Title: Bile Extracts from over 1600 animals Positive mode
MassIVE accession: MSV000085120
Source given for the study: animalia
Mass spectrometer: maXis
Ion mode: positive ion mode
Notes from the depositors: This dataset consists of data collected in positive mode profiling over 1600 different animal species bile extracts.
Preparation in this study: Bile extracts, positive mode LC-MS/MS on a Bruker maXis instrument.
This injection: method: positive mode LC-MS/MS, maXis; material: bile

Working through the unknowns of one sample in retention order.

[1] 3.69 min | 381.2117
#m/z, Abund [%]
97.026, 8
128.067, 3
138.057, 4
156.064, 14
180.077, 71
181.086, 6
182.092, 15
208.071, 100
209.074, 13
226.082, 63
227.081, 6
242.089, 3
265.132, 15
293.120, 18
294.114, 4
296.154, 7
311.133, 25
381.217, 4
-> Ranked ion formulas (unconfirmed): C18H29N4O5+ (score 0.21, explains 67%).

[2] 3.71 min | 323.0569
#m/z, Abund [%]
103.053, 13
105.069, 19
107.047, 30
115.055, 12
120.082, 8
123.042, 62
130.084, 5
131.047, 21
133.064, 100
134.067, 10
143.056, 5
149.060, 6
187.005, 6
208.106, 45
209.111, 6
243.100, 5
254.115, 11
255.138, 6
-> Best ion formula, uncertain: C15H15O6S+. This scan alone may not settle the call. Much of the strong signal is not assigned to this ion.

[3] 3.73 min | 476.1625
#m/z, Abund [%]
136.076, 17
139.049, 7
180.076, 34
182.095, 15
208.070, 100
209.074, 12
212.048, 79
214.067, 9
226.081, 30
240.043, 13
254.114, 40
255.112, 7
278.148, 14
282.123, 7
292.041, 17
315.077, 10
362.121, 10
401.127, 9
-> By mass alone: 139.049 C6H7N2O2+, 136.076 C8H10NO+. Commonly read as 136.076 (tyrosine immonium), though other structures fit. Ranked ion formulas (unconfirmed): C26H26N3O4S+ (score 0.13, explains 94%).

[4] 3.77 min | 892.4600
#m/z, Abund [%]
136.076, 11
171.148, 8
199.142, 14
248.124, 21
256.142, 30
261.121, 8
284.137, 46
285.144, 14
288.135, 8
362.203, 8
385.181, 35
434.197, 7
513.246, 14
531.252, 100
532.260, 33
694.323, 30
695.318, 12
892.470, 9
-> Likely CC(C)C(N)C(=O)NC(C(=O)NC(Cc1ccc(O)cc1)C(=O)N1CCCC1C(=O)NC(Cc1c[nH]c2ccccc12)C(=O)NC(C(=O)NC(CCC(N)=O)C(=O)O)C(C)O)C(C)C or a close isomer (C44H61N9O11, [M+H]+).
Fragment ions: 136.076: C8H10NO+; 171.148: C9H19N2O+; 199.142: C10H19N2O2+; 261.121: C14H17N2O3+; 284.137: C16H18N3O2+
Possible structures for C44H61N9O11 [M+H]+ (probability): CC(C)C(N)C(=O)NC(C(=O)NC(Cc1ccc(O)cc1)C(=O)N1CCCC1C(=O)NC(Cc1c[nH]c2ccccc12)C(=O)NC(C(=O)NC(CCC(N)=O)C(=O)O)C(C)O)C(C)C (0.75); something else (0.25)

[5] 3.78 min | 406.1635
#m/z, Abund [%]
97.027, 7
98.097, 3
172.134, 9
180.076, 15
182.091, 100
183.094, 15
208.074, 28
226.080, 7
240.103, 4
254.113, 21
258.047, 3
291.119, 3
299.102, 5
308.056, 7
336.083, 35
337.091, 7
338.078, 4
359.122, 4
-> Ranked ion formulas (unconfirmed): C16H28N3O7S+ (score 0.09, explains 77%).

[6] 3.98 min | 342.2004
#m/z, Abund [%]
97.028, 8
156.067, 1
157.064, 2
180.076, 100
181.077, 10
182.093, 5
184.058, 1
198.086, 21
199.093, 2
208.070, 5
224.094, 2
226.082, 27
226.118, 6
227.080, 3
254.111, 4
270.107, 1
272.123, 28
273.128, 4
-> Ranked ion formulas (unconfirmed): C16H28N3O5+ (score 0.17, explains 78%).

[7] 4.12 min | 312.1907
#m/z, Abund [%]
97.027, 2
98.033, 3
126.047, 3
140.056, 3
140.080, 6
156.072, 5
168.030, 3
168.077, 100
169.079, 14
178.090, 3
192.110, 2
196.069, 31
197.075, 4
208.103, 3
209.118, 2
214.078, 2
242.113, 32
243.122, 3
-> Best ion formula, uncertain: C15H26N3O4+.
Fragment ions: 168.077: C7H10N3O2+; 242.113: C10H16N3O4+ (C5H10 lost)

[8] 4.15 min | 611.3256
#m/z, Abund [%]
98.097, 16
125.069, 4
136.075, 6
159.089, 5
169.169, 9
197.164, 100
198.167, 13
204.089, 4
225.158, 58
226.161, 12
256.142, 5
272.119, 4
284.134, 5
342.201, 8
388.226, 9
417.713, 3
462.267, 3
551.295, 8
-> By mass alone: 169.169 C10H21N2+, 98.097 C6H12N+.

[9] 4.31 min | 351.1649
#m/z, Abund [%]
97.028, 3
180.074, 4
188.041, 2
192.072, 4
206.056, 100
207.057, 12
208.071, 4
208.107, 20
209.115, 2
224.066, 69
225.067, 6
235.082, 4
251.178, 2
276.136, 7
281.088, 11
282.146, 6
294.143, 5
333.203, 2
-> Best ion formula, uncertain: C16H23N4O5+.
Fragment ions: 206.056: C9H8N3O3+; 208.107: C10H14N3O2+; 224.066: C9H10N3O4+; 235.082: C10H11N4O3+; 281.088: C11H13N4O5+ (C5H10 lost); 294.143: C14H20N3O4+ (C2H3NO lost)

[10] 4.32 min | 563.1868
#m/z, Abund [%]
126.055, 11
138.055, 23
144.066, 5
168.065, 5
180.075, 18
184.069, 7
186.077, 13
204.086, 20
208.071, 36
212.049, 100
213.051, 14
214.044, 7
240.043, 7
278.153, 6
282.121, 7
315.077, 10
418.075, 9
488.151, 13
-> By mass alone: 168.065 C8H10NO3+, 138.055 C7H8NO2+.

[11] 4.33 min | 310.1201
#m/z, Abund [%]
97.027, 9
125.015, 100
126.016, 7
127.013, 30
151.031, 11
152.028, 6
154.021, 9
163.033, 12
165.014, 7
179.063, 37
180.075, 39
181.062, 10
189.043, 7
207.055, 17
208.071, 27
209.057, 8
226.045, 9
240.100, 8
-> Best ion formula, uncertain: C16H21ClNO3+.

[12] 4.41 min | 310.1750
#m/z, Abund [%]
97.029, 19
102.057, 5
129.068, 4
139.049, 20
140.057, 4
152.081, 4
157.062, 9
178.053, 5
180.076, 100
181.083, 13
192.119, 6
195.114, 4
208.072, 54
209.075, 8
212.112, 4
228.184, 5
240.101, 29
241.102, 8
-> Likely formula C15H23N3O4 ([M+H]+, ion C15H24N3O4+).
Fragment ions: 97.029: C5H5O2+; 139.049: C6H7N2O2+; 152.081: C7H10N3O+; 180.076: C8H10N3O2+; 208.072: C11H12O4+•

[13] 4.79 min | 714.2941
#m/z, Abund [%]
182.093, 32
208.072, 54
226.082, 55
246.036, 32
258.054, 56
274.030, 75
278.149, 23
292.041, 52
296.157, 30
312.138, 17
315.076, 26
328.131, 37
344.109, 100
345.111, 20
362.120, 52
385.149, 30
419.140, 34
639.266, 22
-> Best ion formula, uncertain: C33H48NO16+.
Fragment ions: 182.093: C10H14O3+•; 208.072: C11H12O4+•; 226.082: C11H14O5+•; 246.036: C9H10O8+•; 274.030: C10H10O9+•; 278.149: C16H22O4+•; 292.041: C10H12O10+•; 312.138: C22H18NO+; 328.131: C22H18NO2+; 344.109: C15H20O9+•; 385.149: C18H25O9+; 419.140: C17H25NO11+•; 639.266: C31H43O14+ (C2H5NO2 lost)

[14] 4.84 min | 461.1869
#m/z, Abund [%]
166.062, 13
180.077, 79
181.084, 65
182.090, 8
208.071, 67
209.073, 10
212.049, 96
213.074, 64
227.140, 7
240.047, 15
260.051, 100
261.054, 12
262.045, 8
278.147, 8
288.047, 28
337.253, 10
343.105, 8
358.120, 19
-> No annotation.

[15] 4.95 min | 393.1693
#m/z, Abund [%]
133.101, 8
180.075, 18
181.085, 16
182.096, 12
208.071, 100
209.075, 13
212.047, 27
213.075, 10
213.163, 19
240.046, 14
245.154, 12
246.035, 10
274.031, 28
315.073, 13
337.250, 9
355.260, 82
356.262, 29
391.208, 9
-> By mass alone: 133.101 C10H13+.

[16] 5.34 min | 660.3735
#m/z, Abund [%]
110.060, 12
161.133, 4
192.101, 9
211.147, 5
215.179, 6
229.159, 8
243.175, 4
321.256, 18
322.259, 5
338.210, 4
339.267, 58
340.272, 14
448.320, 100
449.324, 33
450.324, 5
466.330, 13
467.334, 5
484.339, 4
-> Best ion formula, uncertain: C36H54NO10+.
Fragment ions: 110.060: C6H8NO+; 192.101: C11H14NO2+; 211.147: C16H19+; 215.179: C16H23+; 321.256: C24H33+; 339.267: C24H35O+; 448.320: C30H42NO2+; 466.330: C30H44NO3+; 484.339: C30H46NO4+

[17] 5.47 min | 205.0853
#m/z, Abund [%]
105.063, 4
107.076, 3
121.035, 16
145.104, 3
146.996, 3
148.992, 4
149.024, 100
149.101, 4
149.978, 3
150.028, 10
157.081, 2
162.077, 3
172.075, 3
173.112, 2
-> The ion is C12H13O3+. This scan alone may not settle the call.

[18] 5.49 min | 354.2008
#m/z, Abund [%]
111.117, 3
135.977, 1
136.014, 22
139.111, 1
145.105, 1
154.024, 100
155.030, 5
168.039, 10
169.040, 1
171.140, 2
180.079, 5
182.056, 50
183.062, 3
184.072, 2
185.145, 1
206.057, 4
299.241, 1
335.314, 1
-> By mass alone: 168.039 C6H6N3O3+. Ranked ion formulas (unconfirmed): C17H28N3O5+ (score 0.32, explains 69%).

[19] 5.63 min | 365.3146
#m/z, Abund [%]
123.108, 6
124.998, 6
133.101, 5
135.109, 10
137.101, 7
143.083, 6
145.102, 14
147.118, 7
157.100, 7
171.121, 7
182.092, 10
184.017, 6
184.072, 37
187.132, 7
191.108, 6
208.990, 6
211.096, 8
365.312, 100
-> By mass alone: 157.100 C12H13+, 133.101 C10H13+.

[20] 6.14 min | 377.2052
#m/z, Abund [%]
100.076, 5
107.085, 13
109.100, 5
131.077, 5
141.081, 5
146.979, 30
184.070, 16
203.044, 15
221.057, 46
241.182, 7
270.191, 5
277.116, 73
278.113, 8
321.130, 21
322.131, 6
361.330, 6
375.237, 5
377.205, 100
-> Best ion formula, uncertain: C16H35NaO6P+.

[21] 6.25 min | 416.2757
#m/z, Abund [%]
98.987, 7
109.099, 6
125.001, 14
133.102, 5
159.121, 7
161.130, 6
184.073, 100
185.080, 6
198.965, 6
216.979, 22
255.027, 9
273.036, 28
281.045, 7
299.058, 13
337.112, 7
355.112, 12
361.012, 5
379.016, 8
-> Ranked ion formulas (unconfirmed): C18H43NO7P+ (score 0.12, explains 43%).

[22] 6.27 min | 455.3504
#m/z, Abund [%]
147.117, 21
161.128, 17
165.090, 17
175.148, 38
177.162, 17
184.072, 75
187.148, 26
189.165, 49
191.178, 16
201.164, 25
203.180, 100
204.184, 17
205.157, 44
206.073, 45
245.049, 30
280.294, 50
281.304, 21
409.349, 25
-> By mass alone: 147.117 C11H15+.

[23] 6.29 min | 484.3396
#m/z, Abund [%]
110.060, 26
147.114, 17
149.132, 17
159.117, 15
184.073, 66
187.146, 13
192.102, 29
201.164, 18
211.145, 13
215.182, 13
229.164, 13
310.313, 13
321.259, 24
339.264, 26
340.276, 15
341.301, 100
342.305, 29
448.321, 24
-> Best ion formula, uncertain: C23H51NO7P+. This ion alone may not settle the call.

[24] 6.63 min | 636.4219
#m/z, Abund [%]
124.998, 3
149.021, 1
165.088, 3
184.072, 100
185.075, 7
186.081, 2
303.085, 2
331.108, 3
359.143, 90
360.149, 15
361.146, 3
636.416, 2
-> Likely the lipid PC 24:1;O (C32H62NO9P, [M+H]+).
Fragment ions: 184.072: C5H15NO4P+; 359.143: C13H28O9P+; 636.416: C32H63NO9P+ precursor

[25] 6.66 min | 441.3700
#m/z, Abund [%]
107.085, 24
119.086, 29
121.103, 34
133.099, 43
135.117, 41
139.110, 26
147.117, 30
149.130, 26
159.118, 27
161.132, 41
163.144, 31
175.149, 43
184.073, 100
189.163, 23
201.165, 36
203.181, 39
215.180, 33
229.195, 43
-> By mass alone: 161.132 C12H17+, 135.117 C10H15+, 119.086 C9H11+, 107.085 C8H11+.
